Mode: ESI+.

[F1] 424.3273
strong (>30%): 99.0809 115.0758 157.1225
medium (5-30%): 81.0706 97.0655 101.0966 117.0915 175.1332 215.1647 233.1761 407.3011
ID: Tentatively C=CCOCC(C)OCC(C)OCC(C)OCC(C)OCC(C)OCC(C)O (C21H42O7, [M+NH4]+). Class: Organooxygen compounds. Eluted at 9.1 min.
Annotated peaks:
- 81.0706 C6H9+
- 97.0655 C6H9O+
- 99.0809 C6H11O+
- 101.0966 C6H13O+
- 115.0758 C6H11O2+
- 117.0915 C6H13O2+
- 157.1225 C9H17O2+
- 175.1332 C9H19O3+
- 215.1647 C12H23O3+
- 233.1761 C12H25O4+ loss of C9H21NO3
- 407.3011 C21H43O7+ loss of NH3
Ranked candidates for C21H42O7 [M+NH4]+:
- C=CCOCC(C)OCC(C)OCC(C)OCC(C)OCC(C)OCC(C)O 0.63
- other 0.37

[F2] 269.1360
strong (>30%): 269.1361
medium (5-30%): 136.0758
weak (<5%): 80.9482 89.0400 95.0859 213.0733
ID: Best ion formula, uncertain: C12H22NaO5+. Another ion of the same compound would help confirm this. Eluted at 9.2 min.

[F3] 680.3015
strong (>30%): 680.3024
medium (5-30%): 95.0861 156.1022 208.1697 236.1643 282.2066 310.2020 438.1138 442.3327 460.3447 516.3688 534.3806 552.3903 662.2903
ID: Small ions: 156.1022 C8H14NO2+, 95.0861 C7H11+. Eluted at 9.4 min.

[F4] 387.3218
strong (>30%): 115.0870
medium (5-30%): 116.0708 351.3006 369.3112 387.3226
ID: Tentatively 3-hydroxyhexadecanoyl ornithine, CCCCCCCCCCCCCC(O)CC(=O)NC(CCCN)C(=O)O or a related isomer (C21H42N2O4, [M+H]+). Eluted at 9.5 min.
Annotated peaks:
- 115.0870 C5H11N2O+
- 116.0708 C5H10NO2+
- 351.3006 C21H39N2O2+ loss of 2 H2O
- 369.3112 C21H41N2O3+ loss of H2O
- 387.3226 C21H43N2O4+ precursor
Ranked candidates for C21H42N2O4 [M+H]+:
- 3-hydroxyhexadecanoyl ornithine, CCCCCCCCCCCCCC(O)CC(=O)NC(CCCN)C(=O)O 0.62
- other 0.38

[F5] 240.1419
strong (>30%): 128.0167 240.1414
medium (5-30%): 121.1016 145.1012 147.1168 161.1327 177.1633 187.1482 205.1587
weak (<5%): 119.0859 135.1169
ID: Ranked ion formulas (unconfirmed): C13H22NOS+ 0.28. Small ions: 161.1327 C12H17+, 147.1168 C11H15+, 121.1016 C9H13+. Eluted at 9.6 min.

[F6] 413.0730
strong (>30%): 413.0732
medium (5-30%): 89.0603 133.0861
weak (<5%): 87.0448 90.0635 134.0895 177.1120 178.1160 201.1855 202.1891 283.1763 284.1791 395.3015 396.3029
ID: Small ions: 133.0861 C6H13O3+, 89.0603 C4H9O2+. Eluted at 9.6 min.

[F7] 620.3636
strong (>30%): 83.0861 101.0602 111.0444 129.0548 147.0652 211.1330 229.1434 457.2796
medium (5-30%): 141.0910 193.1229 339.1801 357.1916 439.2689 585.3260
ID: Likely formula C30H50O12 ([M+NH4]+, ion C30H54NO12+). Eluted at 9.8 min.
Annotated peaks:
- 83.0861 C6H11+
- 101.0602 C5H9O2+
- 111.0444 C6H7O2+
- 129.0548 C6H9O3+
- 141.0910 C8H13O2+
- 147.0652 C6H11O4+
- 193.1229 C12H17O2+
- 211.1330 C12H19O3+
- 229.1434 C12H21O4+
- 339.1801 C18H27O6+
- 357.1916 C18H29O7+
- 439.2689 C24H39O7+ loss of C6H15NO5
- 457.2796 C24H41O8+ loss of C6H13NO4
Ranked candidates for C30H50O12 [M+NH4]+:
- O=C(O)CCCCC(=O)OCCCCCCOC(=O)CCCCC(=O)OCCCCCCOC(=O)CCCCC(=O)O (in silico) 0.21
- other 0.79

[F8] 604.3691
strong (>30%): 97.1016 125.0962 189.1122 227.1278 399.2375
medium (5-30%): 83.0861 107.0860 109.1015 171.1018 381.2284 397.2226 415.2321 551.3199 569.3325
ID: Best ion formula, uncertain: C30H54NO11+. Eluted at 9.9 min.
Annotated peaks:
- 83.0861 C6H11+
- 97.1016 C7H13+
- 107.0860 C8H11+
- 109.1015 C8H13+
- 125.0962 C8H13O+
- 171.1018 C9H15O3+
- 189.1122 C9H17O4+
- 227.1278 C12H19O4+
- 381.2284 C21H33O6+
- 397.2226 C21H33O7+
- 399.2375 C21H35O7+
- 569.3325 C30H49O10+ loss of H2O + NH3

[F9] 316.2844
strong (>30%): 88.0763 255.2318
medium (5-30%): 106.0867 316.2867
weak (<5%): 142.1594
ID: Likely N,N-bis(2-hydroxyethyl)tetradecanamide, CCCCCCCCCCCCCC(=O)N(CCO)CCO or a close isomer (C18H37NO3, [M+H]+). Class: Fatty Acyls. Eluted at 10.0 min.
Annotated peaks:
- 88.0763 C4H10NO+
- 106.0867 C4H12NO2+
- 142.1594 C9H20N+ loss of C9H18O3
- 255.2318 C16H31O2+ loss of C2H7NO
- 316.2867 C18H38NO3+ precursor
Ranked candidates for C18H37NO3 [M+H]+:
- N,N-bis(2-hydroxyethyl)tetradecanamide, CCCCCCCCCCCCCC(=O)N(CCO)CCO 0.71
- other 0.29

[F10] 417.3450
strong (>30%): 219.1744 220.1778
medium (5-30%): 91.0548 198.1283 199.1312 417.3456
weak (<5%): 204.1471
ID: Best ion formula, uncertain: C24H46N2NaO2+. Another ion of the same compound would help confirm this. Eluted at 10.0 min.

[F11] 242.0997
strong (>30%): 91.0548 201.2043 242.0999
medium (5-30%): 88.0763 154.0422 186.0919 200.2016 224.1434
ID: Small ions: 91.0548 C7H7+, 88.0763 C4H10NO+. Eluted at 10.1 min.

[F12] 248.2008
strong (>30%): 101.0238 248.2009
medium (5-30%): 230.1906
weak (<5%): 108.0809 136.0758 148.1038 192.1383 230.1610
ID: Best ion formula, uncertain: C16H26NO+. Eluted at 10.1 min.

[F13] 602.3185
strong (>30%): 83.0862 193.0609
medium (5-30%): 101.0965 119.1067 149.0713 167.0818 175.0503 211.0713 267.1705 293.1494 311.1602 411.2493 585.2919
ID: Ranked ion formulas (unconfirmed): C30H44N5O8+ 0.46. Small ions: 167.0818 C8H11N2O2+, 119.1067 C6H15O2+, 101.0965 C6H13O+, 83.0862 C6H11+. Eluted at 10.1 min.

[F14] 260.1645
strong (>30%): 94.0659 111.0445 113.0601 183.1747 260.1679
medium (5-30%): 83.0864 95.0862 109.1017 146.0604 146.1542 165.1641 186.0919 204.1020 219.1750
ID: Best ion formula, uncertain: C16H22NO2+. Class: Benzene and substituted derivatives. Eluted at 10.1 min.
Annotated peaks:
- 83.0864 C6H11+ loss of C10H11NO2
- 94.0659 C6H8N+ loss of C10H14O2
- 95.0862 C7H11+ loss of C9H11NO2
- 109.1017 C8H13+ loss of C8H9NO2
- 111.0445 C6H7O2+ loss of C10H15N
- 113.0601 C6H9O2+ loss of C10H13N
- 146.0604 C9H8NO+ loss of C7H14O
- 186.0919 C12H12NO+ loss of C4H10O
- 204.1020 C12H14NO2+ loss of C4H8
- 260.1679 C16H22NO2+ precursor

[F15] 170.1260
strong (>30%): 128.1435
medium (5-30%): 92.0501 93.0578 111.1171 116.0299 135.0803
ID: No confident match or formula. Eluted at 10.2 min.

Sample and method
Source given for the study: environmental samples
Mass spectrometer: Q Exactive
Run details: method: acidic mobile phase; setting: surface seawater, pier; material: seawater dissolved organic matter
Project: 2D-DOM I
Tags: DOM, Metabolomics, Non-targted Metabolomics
